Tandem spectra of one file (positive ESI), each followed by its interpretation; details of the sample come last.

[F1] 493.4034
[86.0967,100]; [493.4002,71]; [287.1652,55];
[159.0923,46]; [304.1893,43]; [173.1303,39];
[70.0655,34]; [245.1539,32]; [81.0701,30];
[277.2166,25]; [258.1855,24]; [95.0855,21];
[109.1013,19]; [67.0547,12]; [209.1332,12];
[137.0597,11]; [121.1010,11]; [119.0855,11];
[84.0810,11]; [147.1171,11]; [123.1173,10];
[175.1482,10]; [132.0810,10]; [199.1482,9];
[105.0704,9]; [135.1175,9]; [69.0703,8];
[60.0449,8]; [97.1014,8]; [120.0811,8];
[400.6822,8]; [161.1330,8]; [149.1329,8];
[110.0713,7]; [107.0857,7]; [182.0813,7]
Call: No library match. No formula scored well. Small ions: 161.1330 C12H17+, 159.0923 C10H11N2+, 149.1329 C11H17+, 147.1171 C11H15+, 135.1175 C10H15+, 132.0810 C9H10N+, 123.1173 C9H15+, 121.1010 C9H13+, 119.0855 C9H11+, 110.0713 C5H8N3+, 109.1013 C8H13+, 107.0857 C8H11+, 105.0704 C8H9+, 97.1014 C7H13+, 95.0855 C7H11+, 86.0967 C5H12N+, 84.0810 C5H10N+, 81.0701 C6H9+, 70.0655 C4H8N+, 69.0703 C5H9+, 67.0547 C5H7+, 60.0449 C2H6NO+. Commonly read as 159.0923 (tryptophan immonium), 86.0967 (leucine or isoleucine immonium), 70.0655 (proline immonium), though other structures fit. Retention 3.5 min.

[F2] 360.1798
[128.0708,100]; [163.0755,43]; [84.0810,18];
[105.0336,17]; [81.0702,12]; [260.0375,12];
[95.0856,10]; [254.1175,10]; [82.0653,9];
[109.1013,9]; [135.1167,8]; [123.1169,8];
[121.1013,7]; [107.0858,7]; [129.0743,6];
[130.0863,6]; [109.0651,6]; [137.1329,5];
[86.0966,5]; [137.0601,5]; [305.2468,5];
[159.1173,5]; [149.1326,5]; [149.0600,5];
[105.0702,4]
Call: Ion formula C20H26NO5+; adduct and structure open. Class: Benzene and substituted derivatives. This scan alone may not settle the call. Retention 3.5 min.
Peaks:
- 81.0702 C6H9+
- 95.0856 C7H11+
- 105.0336 C7H5O+
- 105.0702 C8H9+
- 107.0858 C8H11+
- 109.0651 C7H9O+
- 109.1013 C8H13+
- 121.1013 C9H13+
- 123.1169 C9H15+
- 135.1167 C10H15+
- 137.0601 C8H9O2+
- 137.1329 C10H17+
- 149.0600 C9H9O2+
- 149.1326 C11H17+
- 159.1173 C12H15+
- 163.0755 C10H11O2+
- 254.1175 C16H16NO2+

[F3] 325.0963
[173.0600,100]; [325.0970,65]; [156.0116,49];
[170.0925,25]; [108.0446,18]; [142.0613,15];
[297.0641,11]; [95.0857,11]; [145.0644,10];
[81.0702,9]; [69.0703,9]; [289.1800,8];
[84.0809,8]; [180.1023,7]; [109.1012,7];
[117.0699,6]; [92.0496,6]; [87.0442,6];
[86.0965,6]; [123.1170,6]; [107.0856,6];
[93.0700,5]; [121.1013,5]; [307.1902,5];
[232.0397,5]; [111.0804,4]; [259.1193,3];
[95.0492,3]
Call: Likely formula C13H16N4O4S ([M+H]+, ion C13H17N4O4S+). Retention 3.5 min.
Peaks:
- 69.0703 C5H9+
- 81.0702 C6H9+
- 84.0809 C5H10N+
- 86.0965 C5H12N+
- 87.0442 C4H7O2+
- 92.0496 C6H6N+
- 93.0700 C7H9+
- 95.0857 C7H11+
- 107.0856 C8H11+
- 108.0446 C6H6NO+
- 109.1012 C8H13+
- 111.0804 C7H11O+
- 117.0699 C9H9+
- 121.1013 C9H13+
- 123.1170 C9H15+
- 142.0613 C5H8N3O2+
- 145.0644 C10H9O+
- 156.0116 C6H6NO2S+
- 170.0925 C7H12N3O2+
- 173.0600 C11H9O2+
- 180.1023 C10H14NO2+
- 232.0397 C7H10N3O4S+ (C6H7N lost)
- 297.0641 C11H13N4O4S+ (C2H4 lost)
- 325.0970 precursor

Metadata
Organism or sample type: Mus musculus
Instrument: Q Exactive
Preparation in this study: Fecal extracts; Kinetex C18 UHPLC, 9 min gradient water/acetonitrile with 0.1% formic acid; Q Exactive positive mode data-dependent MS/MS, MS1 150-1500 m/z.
Method: C18 UHPLC, Q Exactive, positive mode
Strain: C57BL/6N
Material: feces
Data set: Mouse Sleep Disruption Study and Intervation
